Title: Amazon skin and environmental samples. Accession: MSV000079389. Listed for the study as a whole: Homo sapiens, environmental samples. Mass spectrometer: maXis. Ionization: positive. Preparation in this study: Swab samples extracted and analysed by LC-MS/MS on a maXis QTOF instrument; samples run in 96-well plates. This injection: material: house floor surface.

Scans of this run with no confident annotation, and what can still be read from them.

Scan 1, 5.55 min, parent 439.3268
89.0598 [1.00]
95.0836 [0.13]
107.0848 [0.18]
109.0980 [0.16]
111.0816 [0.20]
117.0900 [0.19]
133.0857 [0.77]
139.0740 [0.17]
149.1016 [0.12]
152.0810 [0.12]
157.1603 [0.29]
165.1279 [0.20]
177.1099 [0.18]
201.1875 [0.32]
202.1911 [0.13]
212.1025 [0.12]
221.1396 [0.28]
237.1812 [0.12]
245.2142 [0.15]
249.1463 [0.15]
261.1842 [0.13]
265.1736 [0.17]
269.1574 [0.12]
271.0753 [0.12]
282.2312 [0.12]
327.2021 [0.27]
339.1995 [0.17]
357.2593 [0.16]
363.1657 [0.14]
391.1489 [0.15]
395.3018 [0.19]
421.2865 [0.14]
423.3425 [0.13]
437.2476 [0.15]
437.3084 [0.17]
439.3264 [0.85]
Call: The ion is C22H47O8+. A better scan would help confirm this.

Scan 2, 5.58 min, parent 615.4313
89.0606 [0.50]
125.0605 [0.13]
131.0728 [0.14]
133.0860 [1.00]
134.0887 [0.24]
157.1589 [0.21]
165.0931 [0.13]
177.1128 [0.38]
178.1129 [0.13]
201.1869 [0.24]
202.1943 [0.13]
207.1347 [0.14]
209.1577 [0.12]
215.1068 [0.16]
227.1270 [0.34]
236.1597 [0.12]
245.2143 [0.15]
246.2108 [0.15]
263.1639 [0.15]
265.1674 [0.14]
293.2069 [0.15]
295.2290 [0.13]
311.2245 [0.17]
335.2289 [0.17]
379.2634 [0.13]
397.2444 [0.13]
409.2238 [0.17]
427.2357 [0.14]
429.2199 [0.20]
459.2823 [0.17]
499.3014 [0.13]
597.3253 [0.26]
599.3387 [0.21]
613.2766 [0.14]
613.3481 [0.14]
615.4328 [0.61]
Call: Ion formula probably C30H63O12+.

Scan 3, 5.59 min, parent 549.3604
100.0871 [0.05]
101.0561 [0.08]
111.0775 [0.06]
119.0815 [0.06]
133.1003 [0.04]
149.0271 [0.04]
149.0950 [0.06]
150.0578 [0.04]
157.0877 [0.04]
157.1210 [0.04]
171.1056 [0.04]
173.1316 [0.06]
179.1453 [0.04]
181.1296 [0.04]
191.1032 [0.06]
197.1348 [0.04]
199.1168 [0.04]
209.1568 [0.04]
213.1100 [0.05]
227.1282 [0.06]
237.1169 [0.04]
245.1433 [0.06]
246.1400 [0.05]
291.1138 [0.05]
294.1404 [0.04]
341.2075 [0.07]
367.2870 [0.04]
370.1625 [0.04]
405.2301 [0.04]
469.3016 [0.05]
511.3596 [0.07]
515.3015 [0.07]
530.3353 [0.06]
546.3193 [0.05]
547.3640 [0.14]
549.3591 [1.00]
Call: Ion formula probably C26H54NaO10+. Another ion of the same compound would help confirm this.

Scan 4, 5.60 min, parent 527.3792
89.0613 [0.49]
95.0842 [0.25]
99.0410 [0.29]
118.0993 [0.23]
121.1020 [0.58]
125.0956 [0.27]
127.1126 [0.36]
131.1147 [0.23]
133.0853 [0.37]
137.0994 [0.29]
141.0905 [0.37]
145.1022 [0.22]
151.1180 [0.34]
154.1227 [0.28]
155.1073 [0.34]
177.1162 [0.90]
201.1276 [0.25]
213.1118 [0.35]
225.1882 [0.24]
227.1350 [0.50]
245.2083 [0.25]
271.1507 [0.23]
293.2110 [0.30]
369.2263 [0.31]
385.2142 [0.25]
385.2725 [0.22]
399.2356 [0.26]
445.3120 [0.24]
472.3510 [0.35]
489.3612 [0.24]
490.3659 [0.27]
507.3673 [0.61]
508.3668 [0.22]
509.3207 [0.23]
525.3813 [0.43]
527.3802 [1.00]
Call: Ion formula probably C26H55O10+. A better scan would help confirm this. Much of the strong signal is not assigned to this ion.

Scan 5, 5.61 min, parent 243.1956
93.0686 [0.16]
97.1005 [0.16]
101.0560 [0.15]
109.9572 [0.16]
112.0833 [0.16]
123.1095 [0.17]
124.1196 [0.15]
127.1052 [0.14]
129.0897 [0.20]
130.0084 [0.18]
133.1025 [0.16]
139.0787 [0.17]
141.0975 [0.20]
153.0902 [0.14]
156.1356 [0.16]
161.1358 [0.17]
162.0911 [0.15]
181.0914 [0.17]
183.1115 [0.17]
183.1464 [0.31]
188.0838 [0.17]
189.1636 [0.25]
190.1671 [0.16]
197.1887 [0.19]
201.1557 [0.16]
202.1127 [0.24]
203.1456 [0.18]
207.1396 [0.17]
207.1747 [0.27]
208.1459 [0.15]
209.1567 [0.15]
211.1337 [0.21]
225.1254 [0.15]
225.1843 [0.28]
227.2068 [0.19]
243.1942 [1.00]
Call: Ion formula probably C14H27O3+. Much of the strong signal is not assigned to this ion.

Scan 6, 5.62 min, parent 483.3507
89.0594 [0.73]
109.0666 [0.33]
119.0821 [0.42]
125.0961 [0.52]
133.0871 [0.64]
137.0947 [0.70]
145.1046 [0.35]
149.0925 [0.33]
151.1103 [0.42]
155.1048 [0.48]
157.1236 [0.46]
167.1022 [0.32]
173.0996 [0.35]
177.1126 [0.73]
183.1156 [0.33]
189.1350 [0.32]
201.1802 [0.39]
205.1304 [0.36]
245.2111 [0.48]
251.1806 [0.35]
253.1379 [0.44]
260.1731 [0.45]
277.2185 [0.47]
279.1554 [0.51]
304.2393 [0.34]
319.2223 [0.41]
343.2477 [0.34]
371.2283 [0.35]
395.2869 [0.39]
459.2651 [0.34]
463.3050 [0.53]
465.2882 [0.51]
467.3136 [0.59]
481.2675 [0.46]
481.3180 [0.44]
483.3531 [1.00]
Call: Ion formula probably C24H51O9+. A better scan would help confirm this. Much of the strong signal is not assigned to this ion.

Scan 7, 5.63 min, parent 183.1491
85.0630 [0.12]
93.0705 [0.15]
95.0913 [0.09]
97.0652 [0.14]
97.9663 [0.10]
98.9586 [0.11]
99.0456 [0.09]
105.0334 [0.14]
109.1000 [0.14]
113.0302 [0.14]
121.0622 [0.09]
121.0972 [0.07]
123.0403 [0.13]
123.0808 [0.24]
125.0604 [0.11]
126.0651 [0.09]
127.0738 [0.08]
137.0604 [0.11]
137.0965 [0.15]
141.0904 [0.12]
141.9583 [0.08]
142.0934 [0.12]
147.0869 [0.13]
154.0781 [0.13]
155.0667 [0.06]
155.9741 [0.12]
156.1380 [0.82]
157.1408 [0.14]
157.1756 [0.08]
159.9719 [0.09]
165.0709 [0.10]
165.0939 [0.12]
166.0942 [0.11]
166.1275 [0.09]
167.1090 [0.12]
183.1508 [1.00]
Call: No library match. Ranked ion formulas (unconfirmed): C10H19N2O+, score 0.15. Mass differences fit HCN to 156.1380. Low-mass fragments fit 137.0965 C9H13O+, 123.0808 C8H11O+, 97.0652 C6H9O+, 93.0705 C7H9+.

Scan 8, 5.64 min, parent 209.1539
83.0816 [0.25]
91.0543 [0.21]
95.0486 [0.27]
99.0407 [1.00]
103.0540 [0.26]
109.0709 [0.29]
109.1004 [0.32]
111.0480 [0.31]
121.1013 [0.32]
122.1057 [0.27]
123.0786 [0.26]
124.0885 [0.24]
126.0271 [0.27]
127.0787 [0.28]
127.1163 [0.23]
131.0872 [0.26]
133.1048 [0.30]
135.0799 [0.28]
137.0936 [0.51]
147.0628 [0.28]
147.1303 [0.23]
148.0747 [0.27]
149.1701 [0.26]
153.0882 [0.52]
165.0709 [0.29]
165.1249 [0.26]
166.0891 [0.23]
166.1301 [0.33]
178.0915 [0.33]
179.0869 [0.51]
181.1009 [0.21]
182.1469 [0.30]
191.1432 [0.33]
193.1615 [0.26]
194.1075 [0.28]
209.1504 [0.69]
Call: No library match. Formula: undetermined. Mass differences fit H2O to 191.1432. Low-mass fragments fit 121.1013 C9H13+, 109.1004 C8H13+, 91.0543 C7H7+.

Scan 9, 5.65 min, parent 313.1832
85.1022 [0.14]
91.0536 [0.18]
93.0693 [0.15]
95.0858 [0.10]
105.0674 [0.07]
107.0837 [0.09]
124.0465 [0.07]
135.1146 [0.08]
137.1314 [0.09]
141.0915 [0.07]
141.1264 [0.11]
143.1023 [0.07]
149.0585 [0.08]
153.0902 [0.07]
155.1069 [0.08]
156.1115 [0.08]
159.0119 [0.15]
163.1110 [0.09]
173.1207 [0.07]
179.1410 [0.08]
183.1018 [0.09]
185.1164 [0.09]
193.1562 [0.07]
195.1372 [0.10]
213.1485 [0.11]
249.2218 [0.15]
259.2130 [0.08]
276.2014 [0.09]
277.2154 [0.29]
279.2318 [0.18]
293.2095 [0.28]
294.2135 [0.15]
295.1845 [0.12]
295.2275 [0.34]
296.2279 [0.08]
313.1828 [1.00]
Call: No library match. Formula: undetermined. Low-mass fragments fit 141.0915 C8H13O2+, 95.0858 C7H11+, 93.0693 C7H9+, 91.0536 C7H7+, 85.1022 C6H13+.

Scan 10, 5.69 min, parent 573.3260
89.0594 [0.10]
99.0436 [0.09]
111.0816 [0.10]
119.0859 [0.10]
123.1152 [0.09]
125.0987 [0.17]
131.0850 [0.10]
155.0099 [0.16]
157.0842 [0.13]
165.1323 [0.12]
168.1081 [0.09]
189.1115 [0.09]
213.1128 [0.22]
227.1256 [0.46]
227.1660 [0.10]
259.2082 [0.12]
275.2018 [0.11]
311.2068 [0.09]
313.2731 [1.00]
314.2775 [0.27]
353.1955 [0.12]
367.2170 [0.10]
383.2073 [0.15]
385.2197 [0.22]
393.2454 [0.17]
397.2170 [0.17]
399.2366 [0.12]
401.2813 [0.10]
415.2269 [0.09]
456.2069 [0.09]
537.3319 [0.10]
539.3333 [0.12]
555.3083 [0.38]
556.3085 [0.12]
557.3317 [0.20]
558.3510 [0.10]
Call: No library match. Formula: undetermined. Low-mass fragments fit 131.0850 C10H11+, 119.0859 C9H11+, 89.0594 C4H9O2+.

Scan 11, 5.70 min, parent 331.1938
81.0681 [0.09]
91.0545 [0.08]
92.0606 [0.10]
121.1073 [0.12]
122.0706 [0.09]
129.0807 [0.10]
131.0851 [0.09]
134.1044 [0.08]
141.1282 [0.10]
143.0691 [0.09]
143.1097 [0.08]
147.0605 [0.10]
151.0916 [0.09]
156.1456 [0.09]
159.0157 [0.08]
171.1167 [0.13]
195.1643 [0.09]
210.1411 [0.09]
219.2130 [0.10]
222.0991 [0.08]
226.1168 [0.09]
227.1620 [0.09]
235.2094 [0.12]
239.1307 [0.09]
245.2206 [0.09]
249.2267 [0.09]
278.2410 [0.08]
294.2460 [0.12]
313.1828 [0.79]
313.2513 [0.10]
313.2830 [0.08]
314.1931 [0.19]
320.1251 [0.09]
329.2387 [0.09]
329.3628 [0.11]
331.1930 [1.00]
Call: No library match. Formula: undetermined. Mass differences fit H2O to 313.1828. Low-mass fragments fit 171.1167 C13H15+, 141.1282 C9H17O+, 131.0851 C10H11+, 122.0706 C6H8N3+, 91.0545 C7H7+.

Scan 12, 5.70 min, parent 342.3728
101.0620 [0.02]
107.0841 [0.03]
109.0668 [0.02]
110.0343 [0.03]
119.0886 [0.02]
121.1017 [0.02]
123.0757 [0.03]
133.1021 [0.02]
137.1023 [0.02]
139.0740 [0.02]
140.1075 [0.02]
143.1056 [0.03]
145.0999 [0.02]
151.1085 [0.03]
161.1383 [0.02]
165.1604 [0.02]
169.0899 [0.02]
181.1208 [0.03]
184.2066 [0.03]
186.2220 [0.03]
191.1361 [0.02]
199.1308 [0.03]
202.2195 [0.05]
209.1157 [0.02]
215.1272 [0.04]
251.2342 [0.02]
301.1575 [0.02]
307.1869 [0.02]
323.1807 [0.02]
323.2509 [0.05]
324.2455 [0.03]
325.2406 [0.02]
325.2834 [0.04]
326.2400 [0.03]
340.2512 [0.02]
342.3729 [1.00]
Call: Ion formula probably C22H48NO+. The call may need more than this one scan.

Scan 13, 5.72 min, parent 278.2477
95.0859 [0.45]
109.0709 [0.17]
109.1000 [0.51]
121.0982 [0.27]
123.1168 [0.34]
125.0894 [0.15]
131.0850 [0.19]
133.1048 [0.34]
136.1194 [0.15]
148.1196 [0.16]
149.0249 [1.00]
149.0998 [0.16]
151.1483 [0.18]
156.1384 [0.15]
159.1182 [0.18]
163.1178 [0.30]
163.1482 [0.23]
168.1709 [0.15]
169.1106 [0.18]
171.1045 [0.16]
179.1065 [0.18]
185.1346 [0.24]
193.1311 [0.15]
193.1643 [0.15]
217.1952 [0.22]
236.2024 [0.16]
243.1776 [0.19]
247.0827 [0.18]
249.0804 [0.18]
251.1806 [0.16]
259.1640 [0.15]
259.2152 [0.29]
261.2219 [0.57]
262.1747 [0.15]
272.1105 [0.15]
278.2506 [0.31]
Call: Ion formula probably C18H32NO+. Much of the strong signal is not assigned to this ion.

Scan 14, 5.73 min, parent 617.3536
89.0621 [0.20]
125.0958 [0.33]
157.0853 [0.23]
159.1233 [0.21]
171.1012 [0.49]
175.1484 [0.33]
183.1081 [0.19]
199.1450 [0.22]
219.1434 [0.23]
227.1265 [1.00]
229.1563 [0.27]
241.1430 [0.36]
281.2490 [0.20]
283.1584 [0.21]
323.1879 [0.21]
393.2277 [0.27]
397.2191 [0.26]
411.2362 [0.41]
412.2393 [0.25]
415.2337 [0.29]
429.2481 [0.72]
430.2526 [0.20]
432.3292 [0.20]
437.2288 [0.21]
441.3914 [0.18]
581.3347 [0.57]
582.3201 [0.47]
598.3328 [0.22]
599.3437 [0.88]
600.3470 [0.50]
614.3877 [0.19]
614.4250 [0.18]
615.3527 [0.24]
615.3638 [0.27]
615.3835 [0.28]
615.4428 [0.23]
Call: Ion formula probably C31H53O12+.
Peaks: 125.0958 C8H13O+; 157.0853 C8H13O3+; 171.1012 C9H15O3+; 175.1484 C13H19+; 227.1265 C12H19O4+; 241.1430 C13H21O4+; 281.2490 C18H33O2+; 393.2277 C22H33O6+; 411.2362 C22H35O7+; 415.2337 C21H35O8+; 429.2481 C22H37O8+; 581.3347 C31H49O10+ loss of 2 H2O; 598.3328 C31H50O11+•; 599.3437 C31H51O11+ loss of H2O; 600.3470 C31H52O11+•
Structure candidates for C31H52O12 [M+H]+, most likely first: CC(COC(=O)CCCCCCCC(=O)O)(COC(=O)CCCCCCCC(=O)O)OC(=O)CCCCCCCC(=O)O 0.13; not listed 0.87

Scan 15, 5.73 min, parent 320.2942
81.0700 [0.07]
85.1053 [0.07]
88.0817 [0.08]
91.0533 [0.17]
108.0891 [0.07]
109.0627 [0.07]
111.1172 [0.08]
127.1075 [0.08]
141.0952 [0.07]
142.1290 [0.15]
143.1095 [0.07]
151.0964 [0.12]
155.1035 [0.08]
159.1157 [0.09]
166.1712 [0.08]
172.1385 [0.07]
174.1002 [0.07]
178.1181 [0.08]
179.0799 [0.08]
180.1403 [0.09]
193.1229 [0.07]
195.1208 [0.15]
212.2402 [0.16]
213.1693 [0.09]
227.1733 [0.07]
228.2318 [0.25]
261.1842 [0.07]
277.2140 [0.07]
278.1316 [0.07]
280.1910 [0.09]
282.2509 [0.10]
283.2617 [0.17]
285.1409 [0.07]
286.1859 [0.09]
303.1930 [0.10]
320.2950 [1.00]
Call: Ion formula probably C21H38NO+.

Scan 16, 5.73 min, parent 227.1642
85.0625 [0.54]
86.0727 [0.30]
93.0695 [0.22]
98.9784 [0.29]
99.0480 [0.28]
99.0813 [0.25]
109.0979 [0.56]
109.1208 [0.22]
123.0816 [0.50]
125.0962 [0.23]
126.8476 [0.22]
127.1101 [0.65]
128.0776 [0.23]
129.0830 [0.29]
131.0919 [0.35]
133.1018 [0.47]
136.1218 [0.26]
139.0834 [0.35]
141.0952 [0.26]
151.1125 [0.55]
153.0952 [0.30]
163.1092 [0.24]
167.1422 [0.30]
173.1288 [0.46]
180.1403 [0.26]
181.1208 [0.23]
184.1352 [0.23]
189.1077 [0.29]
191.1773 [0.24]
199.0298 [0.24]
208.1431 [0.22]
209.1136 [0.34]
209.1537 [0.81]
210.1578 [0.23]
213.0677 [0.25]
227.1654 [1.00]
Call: The ion is C13H23O3+.
